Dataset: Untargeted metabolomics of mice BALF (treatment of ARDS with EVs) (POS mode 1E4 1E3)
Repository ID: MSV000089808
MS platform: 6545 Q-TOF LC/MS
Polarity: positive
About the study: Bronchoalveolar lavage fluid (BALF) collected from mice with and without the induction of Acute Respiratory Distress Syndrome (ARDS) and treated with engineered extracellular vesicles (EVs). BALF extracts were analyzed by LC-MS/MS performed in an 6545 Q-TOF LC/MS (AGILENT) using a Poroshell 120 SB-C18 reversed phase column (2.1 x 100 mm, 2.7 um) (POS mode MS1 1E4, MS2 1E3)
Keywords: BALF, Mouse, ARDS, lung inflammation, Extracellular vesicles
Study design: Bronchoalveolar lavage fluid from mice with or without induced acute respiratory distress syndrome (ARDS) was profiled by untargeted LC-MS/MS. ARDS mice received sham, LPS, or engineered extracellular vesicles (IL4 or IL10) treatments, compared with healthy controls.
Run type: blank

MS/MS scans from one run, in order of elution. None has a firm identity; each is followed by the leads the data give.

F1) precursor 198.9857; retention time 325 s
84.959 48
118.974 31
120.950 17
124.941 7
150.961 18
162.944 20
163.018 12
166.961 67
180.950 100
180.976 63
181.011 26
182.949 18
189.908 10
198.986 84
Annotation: Likely inorganic or metal-containing ion.

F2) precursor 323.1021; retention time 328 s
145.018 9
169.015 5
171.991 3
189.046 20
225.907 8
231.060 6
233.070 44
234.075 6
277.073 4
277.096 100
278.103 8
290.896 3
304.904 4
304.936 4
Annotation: Likely metal adduct ion.

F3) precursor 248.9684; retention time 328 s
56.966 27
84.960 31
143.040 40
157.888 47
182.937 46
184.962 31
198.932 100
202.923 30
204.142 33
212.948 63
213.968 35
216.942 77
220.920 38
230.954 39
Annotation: Precursor loses CH4O to 216.942, 2 H2O to 212.948.

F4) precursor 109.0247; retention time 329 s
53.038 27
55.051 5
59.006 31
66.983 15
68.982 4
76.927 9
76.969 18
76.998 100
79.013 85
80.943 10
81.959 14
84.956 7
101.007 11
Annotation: Precursor loses CH2O to 79.013, CH4O to 76.998.

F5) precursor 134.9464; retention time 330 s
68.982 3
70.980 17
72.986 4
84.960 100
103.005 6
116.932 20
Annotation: Likely inorganic or metal-containing ion.

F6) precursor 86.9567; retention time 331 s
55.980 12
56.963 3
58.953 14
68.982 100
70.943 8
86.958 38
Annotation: Likely inorganic or metal-containing ion.

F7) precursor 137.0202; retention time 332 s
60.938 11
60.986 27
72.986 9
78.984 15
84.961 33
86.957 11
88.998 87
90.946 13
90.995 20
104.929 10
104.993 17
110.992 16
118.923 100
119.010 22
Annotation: Likely inorganic or metal-containing ion.

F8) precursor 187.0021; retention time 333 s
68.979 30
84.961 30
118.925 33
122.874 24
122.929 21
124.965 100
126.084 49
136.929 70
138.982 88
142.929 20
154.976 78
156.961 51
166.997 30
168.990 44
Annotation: Likely inorganic or metal-containing ion. A better scan would help confirm this.

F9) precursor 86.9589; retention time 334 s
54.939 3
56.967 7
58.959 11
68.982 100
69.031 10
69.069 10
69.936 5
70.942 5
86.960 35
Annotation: Likely inorganic or metal-containing ion.

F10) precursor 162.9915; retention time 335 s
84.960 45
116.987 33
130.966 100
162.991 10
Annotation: Likely inorganic or metal-containing ion.

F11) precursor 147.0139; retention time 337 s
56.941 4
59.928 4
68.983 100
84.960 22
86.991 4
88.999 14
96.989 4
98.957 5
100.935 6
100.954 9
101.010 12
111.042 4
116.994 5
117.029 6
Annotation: Likely inorganic or metal-containing ion.

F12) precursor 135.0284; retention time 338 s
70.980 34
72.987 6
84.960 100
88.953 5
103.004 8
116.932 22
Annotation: Likely inorganic or metal-containing ion.

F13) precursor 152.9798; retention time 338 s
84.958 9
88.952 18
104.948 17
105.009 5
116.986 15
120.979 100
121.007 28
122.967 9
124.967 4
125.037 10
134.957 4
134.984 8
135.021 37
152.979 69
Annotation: Likely inorganic or metal-containing ion.

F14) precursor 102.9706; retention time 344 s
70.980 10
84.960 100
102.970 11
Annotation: Likely inorganic or metal-containing ion.

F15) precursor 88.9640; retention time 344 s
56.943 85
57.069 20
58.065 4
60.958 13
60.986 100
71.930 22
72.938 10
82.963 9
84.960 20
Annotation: Likely inorganic or metal-containing ion.

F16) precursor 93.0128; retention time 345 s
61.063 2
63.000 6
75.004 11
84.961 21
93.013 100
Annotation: Ion formula probably CH5N2OS+. A better scan would help confirm this.

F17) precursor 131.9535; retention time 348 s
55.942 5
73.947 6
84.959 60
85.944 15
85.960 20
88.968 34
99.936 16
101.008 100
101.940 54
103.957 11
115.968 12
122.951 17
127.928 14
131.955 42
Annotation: Likely inorganic or metal-containing ion.

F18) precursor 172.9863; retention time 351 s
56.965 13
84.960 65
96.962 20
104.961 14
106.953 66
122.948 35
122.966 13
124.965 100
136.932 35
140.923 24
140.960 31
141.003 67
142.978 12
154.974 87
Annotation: Likely inorganic or metal-containing ion.

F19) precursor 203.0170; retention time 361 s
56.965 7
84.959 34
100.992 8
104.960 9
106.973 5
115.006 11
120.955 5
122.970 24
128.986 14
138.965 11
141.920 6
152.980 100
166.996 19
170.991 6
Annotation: Likely inorganic or metal-containing ion. A better scan would help confirm this.

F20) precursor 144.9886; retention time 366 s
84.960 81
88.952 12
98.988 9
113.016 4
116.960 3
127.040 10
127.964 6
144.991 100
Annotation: Likely inorganic or metal-containing ion.

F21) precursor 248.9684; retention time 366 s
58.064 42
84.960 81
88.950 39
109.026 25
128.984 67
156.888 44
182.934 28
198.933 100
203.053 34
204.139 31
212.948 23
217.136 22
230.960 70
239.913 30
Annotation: Precursor loses 2 H2O to 212.948.

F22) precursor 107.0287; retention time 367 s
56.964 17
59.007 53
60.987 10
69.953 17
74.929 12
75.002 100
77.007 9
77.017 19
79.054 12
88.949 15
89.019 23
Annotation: Precursor loses CH2O to 77.017, CH4O to 75.002.

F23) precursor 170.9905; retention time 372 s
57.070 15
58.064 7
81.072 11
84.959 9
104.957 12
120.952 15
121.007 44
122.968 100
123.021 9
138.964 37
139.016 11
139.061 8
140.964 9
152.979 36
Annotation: Likely inorganic or metal-containing ion.

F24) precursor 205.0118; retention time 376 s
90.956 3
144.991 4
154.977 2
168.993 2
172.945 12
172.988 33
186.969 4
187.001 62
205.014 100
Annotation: Formula candidates: C5H6ClN4O3+ 0.09. Precursor loses H2O to 187.001.

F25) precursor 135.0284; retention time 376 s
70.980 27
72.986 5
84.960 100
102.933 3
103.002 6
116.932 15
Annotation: Likely inorganic or metal-containing ion.

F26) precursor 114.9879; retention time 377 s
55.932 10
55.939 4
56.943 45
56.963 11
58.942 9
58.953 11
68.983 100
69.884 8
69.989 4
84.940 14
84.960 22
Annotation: Likely inorganic or metal-containing ion.

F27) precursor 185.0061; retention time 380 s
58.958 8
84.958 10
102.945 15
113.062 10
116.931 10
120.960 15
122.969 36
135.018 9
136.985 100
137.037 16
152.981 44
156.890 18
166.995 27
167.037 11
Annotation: Likely inorganic or metal-containing ion.

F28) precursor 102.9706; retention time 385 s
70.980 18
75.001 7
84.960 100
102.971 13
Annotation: Likely inorganic or metal-containing ion.

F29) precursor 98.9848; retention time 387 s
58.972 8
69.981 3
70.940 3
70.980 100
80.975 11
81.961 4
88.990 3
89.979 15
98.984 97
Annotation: Likely inorganic or metal-containing ion. A better scan would help confirm this.
